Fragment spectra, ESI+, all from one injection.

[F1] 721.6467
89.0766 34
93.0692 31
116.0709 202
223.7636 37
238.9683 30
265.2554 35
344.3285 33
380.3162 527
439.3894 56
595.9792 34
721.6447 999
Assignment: Tentative formulas, best first: C44H85N2O5+ 0.61. If C44H85N2O5+: peaks explained: 439.3894 C26H51N2O3+, 380.3162 C23H42NO3+, 116.0709 C5H10NO2+, 93.0692 C7H9+. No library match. RT = 443 s

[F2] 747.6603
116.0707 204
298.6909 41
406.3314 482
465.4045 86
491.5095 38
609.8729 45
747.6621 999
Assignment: Low-mass fragments fit 116.0707 C5H10NO2+. Tentative formulas, best first: C46H87N2O5+ 0.22. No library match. RT = 444 s

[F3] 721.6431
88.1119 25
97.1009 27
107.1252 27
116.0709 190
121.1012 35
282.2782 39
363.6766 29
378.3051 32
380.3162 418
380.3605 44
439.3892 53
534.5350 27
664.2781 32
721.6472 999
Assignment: Low-mass fragments fit 121.1012 C9H13+, 116.0709 C5H10NO2+, 97.1009 C7H13+, 88.1119 C5H14N+. Tentative formulas, best first: C44H85N2O5+ 0.08. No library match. RT = 444 s

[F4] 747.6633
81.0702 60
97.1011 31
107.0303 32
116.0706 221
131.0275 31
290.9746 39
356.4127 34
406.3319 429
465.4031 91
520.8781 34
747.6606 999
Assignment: Low-mass fragments fit 116.0706 C5H10NO2+, 97.1011 C7H13+, 81.0702 C6H9+. Formula: undetermined. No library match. RT = 445 s

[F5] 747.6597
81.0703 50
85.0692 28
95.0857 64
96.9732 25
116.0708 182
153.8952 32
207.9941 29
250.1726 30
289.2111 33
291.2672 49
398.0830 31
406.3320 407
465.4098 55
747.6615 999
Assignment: Low-mass fragments fit 116.0708 C5H10NO2+, 95.0857 C7H11+, 81.0703 C6H9+. Tentative formulas, best first: C46H87N2O5+ 0.30. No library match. RT = 446 s

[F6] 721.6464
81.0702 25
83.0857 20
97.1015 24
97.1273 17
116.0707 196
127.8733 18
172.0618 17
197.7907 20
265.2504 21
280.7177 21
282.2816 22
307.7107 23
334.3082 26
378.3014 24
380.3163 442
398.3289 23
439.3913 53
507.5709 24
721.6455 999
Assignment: Low-mass fragments fit 116.0707 C5H10NO2+, 97.1015 C7H13+, 81.0702 C6H9+. Tentative formulas, best first: C44H85N2O5+ 0.43. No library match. RT = 448 s

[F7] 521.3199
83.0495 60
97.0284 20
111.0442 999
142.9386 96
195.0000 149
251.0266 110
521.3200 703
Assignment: Low-mass fragments fit 111.0442 C6H7O2+, 83.0495 C5H7O+. Formula: undetermined. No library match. RT = 451 s

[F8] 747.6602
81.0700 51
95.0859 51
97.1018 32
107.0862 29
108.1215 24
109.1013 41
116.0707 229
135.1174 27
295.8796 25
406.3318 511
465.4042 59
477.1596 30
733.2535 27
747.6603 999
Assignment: Low-mass fragments fit 135.1174 C10H15+, 116.0707 C5H10NO2+, 109.1013 C8H13+, 107.0862 C8H11+, 97.1018 C7H13+, 95.0859 C7H11+, 81.0700 C6H9+. Tentative formulas, best first: C46H87N2O5+ 0.30. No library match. RT = 452 s

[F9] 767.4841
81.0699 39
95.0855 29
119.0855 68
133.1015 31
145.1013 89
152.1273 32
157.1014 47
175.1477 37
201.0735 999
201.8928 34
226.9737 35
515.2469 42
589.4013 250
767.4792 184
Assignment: Likely formula C47H68O7 ([M+Na]+, ion C47H68NaO7+). A better scan would help confirm this. (p = 0.83). RT = 453 s.
Annotated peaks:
767.4792: C47H68NaO7+ precursor
589.4013: C40H54NaO2+
201.0735: C7H14NaO5+
157.1014: C12H13+
145.1013: C11H13+
119.0855: C9H11+

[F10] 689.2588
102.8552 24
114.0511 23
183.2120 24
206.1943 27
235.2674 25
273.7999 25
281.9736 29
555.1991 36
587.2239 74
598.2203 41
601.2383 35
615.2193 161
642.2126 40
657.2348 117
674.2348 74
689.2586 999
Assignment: Likely formula C37H38N4O8 ([M+Na]+, ion C37H38N4NaO8+). Another ion of the same compound would help confirm this. (p = 0.78). RT = 454 s.
Annotated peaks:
689.2586: C37H38N4NaO8+ precursor
674.2348: C36H35N4NaO8+•
657.2348: C36H34N4NaO7+ (loss of CH4O)
615.2193: C34H32N4NaO6+ (loss of C3H6O2)

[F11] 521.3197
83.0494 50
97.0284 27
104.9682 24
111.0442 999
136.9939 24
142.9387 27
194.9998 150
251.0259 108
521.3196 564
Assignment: Low-mass fragments fit 111.0442 C6H7O2+, 83.0494 C5H7O+. Formula: undetermined. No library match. RT = 457 s

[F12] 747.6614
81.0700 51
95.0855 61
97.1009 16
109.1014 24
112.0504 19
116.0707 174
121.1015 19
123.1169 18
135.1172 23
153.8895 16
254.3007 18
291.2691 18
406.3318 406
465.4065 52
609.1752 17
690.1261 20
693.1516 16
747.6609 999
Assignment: Low-mass fragments fit 135.1172 C10H15+, 116.0707 C5H10NO2+, 109.1014 C8H13+, 95.0855 C7H11+, 81.0700 C6H9+. Tentative formulas, best first: C46H87N2O5+ 0.49. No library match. RT = 457 s

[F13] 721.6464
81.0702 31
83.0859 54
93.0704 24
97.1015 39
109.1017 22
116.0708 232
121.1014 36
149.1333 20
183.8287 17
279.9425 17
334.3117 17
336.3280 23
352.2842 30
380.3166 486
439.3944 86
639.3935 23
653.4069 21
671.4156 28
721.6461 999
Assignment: Low-mass fragments fit 121.1014 C9H13+, 116.0708 C5H10NO2+, 97.1015 C7H13+, 83.0859 C6H11+, 81.0702 C6H9+. Tentative formulas, best first: C44H85N2O5+ 0.37. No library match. RT = 461 s

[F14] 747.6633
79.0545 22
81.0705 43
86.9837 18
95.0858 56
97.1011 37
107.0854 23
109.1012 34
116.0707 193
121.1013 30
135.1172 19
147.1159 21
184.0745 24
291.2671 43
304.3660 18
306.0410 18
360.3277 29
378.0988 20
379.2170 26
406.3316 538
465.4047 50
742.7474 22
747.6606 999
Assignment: Low-mass fragments fit 121.1013 C9H13+, 116.0707 C5H10NO2+, 109.1012 C8H13+, 97.1011 C7H13+, 95.0858 C7H11+, 81.0705 C6H9+. Tentative formulas, best first: C46H87N2O5+ 0.26. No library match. RT = 463 s

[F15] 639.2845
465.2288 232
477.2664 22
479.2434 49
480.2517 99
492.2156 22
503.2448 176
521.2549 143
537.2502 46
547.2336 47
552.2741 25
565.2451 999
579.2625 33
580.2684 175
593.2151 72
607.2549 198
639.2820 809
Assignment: Tentative composition C36H39N4O7+. (p = 0.61). RT = 463 s.
Annotated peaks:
639.2820: C36H39N4O7+ precursor
607.2549: C35H35N4O6+ (loss of CH4O)
565.2451: C33H33N4O5+ (loss of C3H6O2)
547.2336: C33H31N4O4+ (loss of C3H8O3)
537.2502: C32H33N4O4+

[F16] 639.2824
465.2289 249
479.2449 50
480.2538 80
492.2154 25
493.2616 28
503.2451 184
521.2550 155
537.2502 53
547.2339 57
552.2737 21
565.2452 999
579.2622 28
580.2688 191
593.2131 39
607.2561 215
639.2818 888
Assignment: Tentative composition C36H39N4O7+. (p = 0.61). RT = 464 s.
Annotated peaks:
639.2818: C36H39N4O7+ precursor
607.2561: C35H35N4O6+ (loss of CH4O)
565.2452: C33H33N4O5+ (loss of C3H6O2)
547.2339: C33H31N4O4+ (loss of C3H8O3)
537.2502: C32H33N4O4+
480.2538: C32H34NO3+

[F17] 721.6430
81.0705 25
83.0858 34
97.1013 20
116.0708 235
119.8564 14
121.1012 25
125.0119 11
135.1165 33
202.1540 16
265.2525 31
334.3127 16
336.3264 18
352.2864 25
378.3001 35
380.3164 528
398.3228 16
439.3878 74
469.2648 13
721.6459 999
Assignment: Low-mass fragments fit 135.1165 C10H15+, 116.0708 C5H10NO2+, 83.0858 C6H11+. Formula: undetermined. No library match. RT = 464 s

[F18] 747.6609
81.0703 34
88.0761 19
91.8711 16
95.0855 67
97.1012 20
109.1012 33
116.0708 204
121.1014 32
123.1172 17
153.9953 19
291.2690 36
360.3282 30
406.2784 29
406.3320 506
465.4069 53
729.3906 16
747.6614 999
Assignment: Tentative formulas, best first: C46H87N2O5+ 0.58. If C46H87N2O5+: peaks explained: 465.4069 C28H53N2O3+, 406.3320 C25H44NO3+, 360.3282 C24H42NO+, 291.2690 C20H35O+, 121.1014 C9H13+, 116.0708 C5H10NO2+, 109.1012 C8H13+, 95.0855 C7H11+, 81.0703 C6H9+. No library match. RT = 465 s

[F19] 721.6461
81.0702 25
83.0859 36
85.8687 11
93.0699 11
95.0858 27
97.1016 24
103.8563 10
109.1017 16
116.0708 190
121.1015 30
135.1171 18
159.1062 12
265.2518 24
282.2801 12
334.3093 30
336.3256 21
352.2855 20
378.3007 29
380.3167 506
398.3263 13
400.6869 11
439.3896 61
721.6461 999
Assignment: Low-mass fragments fit 121.1015 C9H13+, 116.0708 C5H10NO2+, 95.0858 C7H11+, 83.0859 C6H11+. Tentative formulas, best first: C44H85N2O5+ 0.35. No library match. RT = 466 s

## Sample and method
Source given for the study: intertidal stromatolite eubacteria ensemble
MS platform: Q Exactive
Preparation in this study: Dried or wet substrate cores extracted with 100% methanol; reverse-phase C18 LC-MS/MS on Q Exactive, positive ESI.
Run details: extract: methanol (100%); material: stromatolite substrate core; setting: Middle of pool; method: C18 reverse phase, positive ESI, Q Exactive; time: day 2; core depth: bottom
Project: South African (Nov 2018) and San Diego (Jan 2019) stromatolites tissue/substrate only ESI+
